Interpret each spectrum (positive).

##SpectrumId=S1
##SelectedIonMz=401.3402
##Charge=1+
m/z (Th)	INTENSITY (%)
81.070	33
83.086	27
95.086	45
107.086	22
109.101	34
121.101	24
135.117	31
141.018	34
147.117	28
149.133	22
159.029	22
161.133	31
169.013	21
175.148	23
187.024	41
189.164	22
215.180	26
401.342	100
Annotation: Tentative composition C27H45O2+. This ion alone may not settle the call. Estimated probability 0.61. tR 4.9 min.
Peak formulas, by exact mass: m/z 401.342 C27H45O2+ precursor; m/z 215.180 C16H23+; m/z 189.164 C14H21+; m/z 175.148 C13H19+; m/z 161.133 C12H17+; m/z 149.133 C11H17+; m/z 147.117 C11H15+; m/z 135.117 C10H15+; m/z 121.101 C9H13+; m/z 109.101 C8H13+; m/z 107.086 C8H11+; m/z 95.086 C7H11+; m/z 83.086 C6H11+; m/z 81.070 C6H9+

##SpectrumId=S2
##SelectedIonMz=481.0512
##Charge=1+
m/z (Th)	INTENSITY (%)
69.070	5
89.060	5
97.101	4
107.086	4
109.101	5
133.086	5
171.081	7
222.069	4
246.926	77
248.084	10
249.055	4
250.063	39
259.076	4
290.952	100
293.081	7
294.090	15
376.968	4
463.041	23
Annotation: Neutral losses: H2O to 463.041. Low-mass fragments fit 69.070 C5H9+. Formula candidates: C19H19ClNaO11+, score 0.11. tR 4.6 min.

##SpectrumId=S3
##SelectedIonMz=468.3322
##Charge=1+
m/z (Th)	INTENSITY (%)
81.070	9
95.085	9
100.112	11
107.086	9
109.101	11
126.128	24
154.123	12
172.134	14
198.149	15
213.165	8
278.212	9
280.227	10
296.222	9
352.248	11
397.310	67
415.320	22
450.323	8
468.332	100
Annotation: Tentative composition C26H46NO6+. Estimated probability 0.76. tR 5.0 min.
Peak formulas, by exact mass: m/z 468.332 C26H46NO6+ precursor; m/z 450.323 C26H44NO5+ (loss of H2O); m/z 352.248 C20H34NO4+; m/z 296.222 C17H30NO3+; m/z 280.227 C17H30NO2+; m/z 278.212 C17H28NO2+; m/z 213.165 C16H21+; m/z 198.149 C11H20NO2+; m/z 172.134 C9H18NO2+; m/z 154.123 C9H16NO+; m/z 126.128 C8H16N+; m/z 109.101 C8H13+; m/z 107.086 C8H11+; m/z 100.112 C6H14N+; m/z 95.085 C7H11+; m/z 81.070 C6H9+

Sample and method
Source: Homo sapiens
Instrument: Q Exactive
Preparation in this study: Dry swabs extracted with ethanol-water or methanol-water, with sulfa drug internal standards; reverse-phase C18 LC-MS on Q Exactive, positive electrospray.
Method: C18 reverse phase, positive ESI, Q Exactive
Treatment: bacteriophage therapy with antibiotics
Extract: ethanol-water (9:1)
Material: feces swab
Time: day 14
Clinical group: Staphylococcus aureus device infection
Data set: Bacteriophage
Keywords: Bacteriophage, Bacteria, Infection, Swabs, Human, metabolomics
